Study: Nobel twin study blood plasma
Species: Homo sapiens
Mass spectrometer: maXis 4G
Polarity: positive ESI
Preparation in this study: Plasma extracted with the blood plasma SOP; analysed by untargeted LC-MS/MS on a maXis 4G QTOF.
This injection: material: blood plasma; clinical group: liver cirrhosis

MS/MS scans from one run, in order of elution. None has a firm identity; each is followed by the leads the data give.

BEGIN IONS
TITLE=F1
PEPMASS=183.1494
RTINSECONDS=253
84.9637 8
90.9496 10
118.9405 7
132.9665 6
141.9577 31
145.0184 7
156.1372 100 C9H18NO+ loss of HCN
157.1406 11
159.9613 23
161.9793 6
167.1157 9
177.9767 8
180.1219 6
183.1492 70 precursor
END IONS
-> Ion C10H19N2O+, likely [M+H]+ of C10H18N2O; structure open. A better scan would help confirm this.

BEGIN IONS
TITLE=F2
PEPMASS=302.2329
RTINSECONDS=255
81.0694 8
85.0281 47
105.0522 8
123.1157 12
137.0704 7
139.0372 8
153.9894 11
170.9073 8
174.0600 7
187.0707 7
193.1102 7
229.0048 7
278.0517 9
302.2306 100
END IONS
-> Ion formula probably C16H32NO4+.

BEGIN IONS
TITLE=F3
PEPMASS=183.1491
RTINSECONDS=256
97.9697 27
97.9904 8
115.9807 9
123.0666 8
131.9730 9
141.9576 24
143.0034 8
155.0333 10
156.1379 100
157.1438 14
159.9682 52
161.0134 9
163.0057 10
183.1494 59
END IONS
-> Ion C10H19N2O+, likely [M+H]+ of C10H18N2O; structure open.

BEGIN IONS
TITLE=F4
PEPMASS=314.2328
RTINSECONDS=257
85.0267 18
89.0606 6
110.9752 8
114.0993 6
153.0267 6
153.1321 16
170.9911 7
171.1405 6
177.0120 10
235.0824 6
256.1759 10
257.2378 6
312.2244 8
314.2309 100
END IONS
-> Composition C17H32NO4+; not identified further. A better scan would help confirm this.

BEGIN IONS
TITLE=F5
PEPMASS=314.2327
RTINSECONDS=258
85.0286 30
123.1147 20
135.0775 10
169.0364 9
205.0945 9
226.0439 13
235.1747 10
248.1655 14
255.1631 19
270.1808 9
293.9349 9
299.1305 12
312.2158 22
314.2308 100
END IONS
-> Ion formula probably C17H32NO4+.

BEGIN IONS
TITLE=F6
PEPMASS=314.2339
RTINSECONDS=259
80.0587 3
85.0280 40 C4H5O2+
144.1069 4
157.0537 5
166.8868 4
173.0302 3
207.8679 4
211.1330 4 C12H19O3+ loss of C5H13NO
227.1263 6
255.1572 6
271.9252 4
286.1182 4
287.1417 4
314.2323 100 precursor
END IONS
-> Composition C17H32NO4+; not identified further. A better scan would help confirm this.

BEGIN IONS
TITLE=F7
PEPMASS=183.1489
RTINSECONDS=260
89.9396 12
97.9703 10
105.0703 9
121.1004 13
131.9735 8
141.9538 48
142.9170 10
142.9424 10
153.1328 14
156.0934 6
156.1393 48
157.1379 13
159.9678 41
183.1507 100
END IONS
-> By mass alone: 121.1004 C9H13+.

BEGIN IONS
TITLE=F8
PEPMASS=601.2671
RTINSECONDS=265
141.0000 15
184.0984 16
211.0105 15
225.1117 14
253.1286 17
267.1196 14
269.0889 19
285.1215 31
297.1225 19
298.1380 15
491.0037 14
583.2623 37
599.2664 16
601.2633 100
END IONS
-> Ion formula probably C33H37N4O7+. A better scan would help confirm this.

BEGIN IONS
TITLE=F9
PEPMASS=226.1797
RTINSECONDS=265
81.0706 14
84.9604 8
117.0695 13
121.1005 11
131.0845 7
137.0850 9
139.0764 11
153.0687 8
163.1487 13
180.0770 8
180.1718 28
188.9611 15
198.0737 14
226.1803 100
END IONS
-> Ion formula probably C13H24NO2+.

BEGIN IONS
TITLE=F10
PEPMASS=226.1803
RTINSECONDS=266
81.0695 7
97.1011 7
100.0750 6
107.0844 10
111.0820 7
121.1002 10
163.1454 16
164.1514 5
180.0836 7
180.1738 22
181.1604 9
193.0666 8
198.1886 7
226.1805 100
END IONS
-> Composition C13H24NO2+; not identified further.

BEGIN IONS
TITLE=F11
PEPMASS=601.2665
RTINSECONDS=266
225.1026 7 C14H13N2O+
227.1135 11 C9H15N4O3+
243.1116 7 C14H15N2O2+
271.1447 12 C16H19N2O2+
285.1202 14 C13H19NO6+•
297.1239 11 C17H17N2O3+
299.1397 100 C17H19N2O3+
300.1437 17
302.1602 6 C14H24NO6+
303.1317 7
583.2504 14
584.2706 7
599.2477 7
601.2679 32 precursor
END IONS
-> Ion formula probably C33H37N4O7+. Likely class: Tetrapyrroles and derivatives.
Chance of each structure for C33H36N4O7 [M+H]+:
C=CC1=C(C)C(=Cc2[nH]c(CC3=C(CCC(=O)O)C4(C)OC5(C=C4N3)NC(=O)C(C)=C5C=C)c(CCC(=O)O)c2C)NC1=O, p=0.06
C=CC1=C(C)C(=O)NC1=Cc1[nH]c(CC2=C(CCC(=O)O)C3(C)OC4(C=C3N2)NC(=O)C(C=C)=C4C)c(CCC(=O)O)c1C, p=0.06
C=CC1=C(C)C(=Cc2[nH]c(Cc3[nH]c(C=C4NC(=O)C(C)=C4C=C)c(C)c3CCC(=O)O)c(CCC(=O)O)c2C)N(O)C1=O, p=0.05
C=CC1=C(C)C(=Cc2[nH]c(Cc3[nH]c(C=C4NC(=O)C(C)=C4C=C)c(C)c3CCC(=O)O)c(CCC(=O)O)c2C)[NH+]([O-])C1=O, p=0.04
something else, p=0.79

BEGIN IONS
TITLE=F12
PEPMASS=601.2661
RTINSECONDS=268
211.1229 14 C14H15N2+
240.1306 12
265.1088 14 C15H13N4O+
287.1312 17 C20H17NO+•
299.1375 100 C17H19N2O3+
300.0916 16
301.1583 20 C22H21O+
303.1323 44 C16H19N2O4+
304.8420 15
316.0527 12
488.1237 13
573.3228 20
578.0703 15
601.2722 35
END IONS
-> Ion formula probably C33H37N4O7+.

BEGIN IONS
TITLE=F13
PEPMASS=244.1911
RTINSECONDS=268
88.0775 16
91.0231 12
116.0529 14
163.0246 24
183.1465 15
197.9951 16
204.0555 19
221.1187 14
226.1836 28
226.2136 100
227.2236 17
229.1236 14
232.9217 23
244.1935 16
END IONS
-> Composition C13H26NO3+; not identified further. A better scan would help confirm this. Some main peaks are unassigned, so the spectrum may be mixed.

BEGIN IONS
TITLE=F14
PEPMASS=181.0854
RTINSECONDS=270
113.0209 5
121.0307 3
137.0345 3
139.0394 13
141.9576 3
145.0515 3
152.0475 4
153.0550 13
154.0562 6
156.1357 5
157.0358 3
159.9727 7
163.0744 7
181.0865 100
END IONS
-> Ion formula probably C10H13O3+.

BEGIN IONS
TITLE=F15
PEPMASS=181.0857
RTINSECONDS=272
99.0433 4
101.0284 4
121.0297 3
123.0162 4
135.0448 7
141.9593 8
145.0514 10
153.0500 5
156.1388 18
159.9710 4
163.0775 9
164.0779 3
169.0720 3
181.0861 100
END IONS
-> Ion C10H13O3+, likely [M+H]+ of C10H12O3; structure open.
